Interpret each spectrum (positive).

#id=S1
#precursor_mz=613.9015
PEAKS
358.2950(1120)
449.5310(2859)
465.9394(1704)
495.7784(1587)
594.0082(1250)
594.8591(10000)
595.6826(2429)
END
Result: Reads as inorganic or metal-containing ion. (p = 0.65). Retention time: 2411 s. Energy setting: 35.

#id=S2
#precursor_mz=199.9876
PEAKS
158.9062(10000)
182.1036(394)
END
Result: Reads as inorganic or metal-containing ion. This scan alone may not settle the call. (p = 0.78). Retention time: 2430 s. Energy setting: 35.

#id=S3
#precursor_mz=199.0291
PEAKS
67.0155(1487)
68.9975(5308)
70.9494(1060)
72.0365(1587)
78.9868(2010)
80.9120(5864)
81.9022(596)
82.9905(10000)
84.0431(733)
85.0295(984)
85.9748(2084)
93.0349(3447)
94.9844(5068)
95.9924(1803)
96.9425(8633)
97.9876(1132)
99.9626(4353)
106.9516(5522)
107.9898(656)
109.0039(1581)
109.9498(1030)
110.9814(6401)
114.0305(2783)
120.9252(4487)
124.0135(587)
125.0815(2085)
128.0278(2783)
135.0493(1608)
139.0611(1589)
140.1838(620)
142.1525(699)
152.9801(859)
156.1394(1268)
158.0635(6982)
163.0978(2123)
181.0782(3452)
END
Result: Unassigned. The spectrum may be mixed. Retention time: 2420 s. Energy setting: 35.

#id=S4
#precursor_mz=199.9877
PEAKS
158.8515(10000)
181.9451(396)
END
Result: Reads as inorganic or metal-containing ion. This scan alone may not settle the call. (p = 0.78). Retention time: 2429 s. Energy setting: 35.

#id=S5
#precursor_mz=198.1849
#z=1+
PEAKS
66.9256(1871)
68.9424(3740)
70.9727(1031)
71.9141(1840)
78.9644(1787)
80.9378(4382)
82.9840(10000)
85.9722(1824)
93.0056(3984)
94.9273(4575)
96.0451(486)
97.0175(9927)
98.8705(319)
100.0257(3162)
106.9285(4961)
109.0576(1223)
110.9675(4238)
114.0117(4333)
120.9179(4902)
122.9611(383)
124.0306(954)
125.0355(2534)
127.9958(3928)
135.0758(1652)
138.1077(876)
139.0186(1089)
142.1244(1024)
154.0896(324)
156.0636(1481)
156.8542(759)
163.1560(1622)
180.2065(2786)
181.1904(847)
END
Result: Tentative composition C12H24NO+. Much of the strong signal is not assigned to this ion. Retention time: 2439 s. Energy setting: 35.

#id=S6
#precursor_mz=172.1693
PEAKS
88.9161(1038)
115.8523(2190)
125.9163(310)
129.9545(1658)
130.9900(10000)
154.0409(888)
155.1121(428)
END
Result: Tentative composition C10H22NO+. Much of the strong signal is not assigned to this ion. Retention time: 2435 s. Energy setting: 35.

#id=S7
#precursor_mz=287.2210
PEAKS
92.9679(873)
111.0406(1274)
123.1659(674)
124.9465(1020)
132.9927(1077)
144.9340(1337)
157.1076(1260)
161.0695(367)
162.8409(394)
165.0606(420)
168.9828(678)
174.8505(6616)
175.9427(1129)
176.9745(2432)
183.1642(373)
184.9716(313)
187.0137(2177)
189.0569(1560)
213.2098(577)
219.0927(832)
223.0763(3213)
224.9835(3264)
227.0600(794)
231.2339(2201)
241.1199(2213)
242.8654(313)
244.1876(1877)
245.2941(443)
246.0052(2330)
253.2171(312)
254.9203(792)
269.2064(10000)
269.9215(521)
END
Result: Tentative composition C16H31O4+. Much of the strong signal is not assigned to this ion. Retention time: 2409 s. Energy setting: 35.

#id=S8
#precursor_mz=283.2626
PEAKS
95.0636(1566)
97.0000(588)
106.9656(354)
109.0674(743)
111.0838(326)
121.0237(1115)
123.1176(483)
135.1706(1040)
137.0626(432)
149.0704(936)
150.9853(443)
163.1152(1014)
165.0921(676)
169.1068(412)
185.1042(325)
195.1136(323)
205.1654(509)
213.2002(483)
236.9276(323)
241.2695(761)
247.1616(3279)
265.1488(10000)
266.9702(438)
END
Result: Tentative composition C18H35O2+. The call may need more than this one scan. Much of the strong signal is not assigned to this ion. Retention time: 2413 s. Energy setting: 35.

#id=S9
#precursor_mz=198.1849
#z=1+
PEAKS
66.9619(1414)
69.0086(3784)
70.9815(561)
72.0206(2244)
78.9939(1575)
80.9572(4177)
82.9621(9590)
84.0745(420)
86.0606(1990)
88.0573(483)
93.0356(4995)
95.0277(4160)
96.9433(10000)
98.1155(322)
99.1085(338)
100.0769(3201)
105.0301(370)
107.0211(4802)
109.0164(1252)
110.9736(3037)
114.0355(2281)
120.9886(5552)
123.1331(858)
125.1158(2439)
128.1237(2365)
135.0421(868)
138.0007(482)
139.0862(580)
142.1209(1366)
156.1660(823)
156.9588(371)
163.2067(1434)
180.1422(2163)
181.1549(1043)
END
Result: No confident match or formula. Retention time: 2410 s. Energy setting: 35.

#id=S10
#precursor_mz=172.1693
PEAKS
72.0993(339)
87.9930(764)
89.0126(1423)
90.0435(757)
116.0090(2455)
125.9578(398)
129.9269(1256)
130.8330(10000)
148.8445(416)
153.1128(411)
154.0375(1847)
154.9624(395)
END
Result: Tentative composition C10H22NO+. Much of the strong signal is not assigned to this ion. Retention time: 2438 s. Energy setting: 35.

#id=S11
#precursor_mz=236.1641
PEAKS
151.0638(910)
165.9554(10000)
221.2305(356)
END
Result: Tentative composition C14H22NO2+. Much of the strong signal is not assigned to this ion. Retention time: 2442 s. Energy setting: 35.

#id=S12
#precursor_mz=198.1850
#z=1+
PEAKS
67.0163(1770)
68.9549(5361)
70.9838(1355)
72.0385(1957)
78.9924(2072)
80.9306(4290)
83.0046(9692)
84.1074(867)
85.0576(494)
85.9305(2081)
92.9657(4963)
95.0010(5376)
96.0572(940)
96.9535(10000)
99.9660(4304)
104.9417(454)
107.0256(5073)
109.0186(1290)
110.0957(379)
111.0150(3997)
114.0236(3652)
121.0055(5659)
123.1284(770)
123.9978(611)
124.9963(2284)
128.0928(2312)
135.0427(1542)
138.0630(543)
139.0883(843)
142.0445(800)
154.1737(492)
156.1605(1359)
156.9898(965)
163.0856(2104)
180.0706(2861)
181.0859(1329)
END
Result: Tentative composition C12H24NO+. Much of the strong signal is not assigned to this ion. Retention time: 2414 s. Energy setting: 35.

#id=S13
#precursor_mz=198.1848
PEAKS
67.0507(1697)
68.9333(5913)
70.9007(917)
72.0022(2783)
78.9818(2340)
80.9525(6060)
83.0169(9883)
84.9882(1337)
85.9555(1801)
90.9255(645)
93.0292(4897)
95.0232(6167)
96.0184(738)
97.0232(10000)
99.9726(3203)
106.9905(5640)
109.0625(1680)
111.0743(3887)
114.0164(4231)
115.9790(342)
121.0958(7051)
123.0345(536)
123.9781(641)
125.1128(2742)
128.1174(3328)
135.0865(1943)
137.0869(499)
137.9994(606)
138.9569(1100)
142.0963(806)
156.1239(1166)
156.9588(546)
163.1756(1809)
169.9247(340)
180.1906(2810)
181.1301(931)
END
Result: Tentative composition C12H24NO+. Much of the strong signal is not assigned to this ion. Retention time: 2435 s. Energy setting: 35.

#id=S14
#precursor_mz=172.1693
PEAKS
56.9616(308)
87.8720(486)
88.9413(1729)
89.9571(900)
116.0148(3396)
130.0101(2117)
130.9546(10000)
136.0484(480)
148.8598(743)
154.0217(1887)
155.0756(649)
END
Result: Tentative composition C10H22NO+. Much of the strong signal is not assigned to this ion. Retention time: 2408 s. Energy setting: 35.

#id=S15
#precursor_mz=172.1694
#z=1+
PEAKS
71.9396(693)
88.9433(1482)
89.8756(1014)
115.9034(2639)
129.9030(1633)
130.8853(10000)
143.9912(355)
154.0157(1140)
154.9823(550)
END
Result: Tentative composition C10H22NO+. Much of the strong signal is not assigned to this ion. The spectrum may be mixed. Retention time: 2410 s. Energy setting: 35.

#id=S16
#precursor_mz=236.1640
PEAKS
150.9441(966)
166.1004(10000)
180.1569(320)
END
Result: Tentative composition C14H22NO2+. Retention time: 2445 s. Energy setting: 35.

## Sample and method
Mass spectrometer: LTQ-FT (Thermo Fisher Scientific)
Run details: blank or medium control
Project: LC-MS analysis of parsley
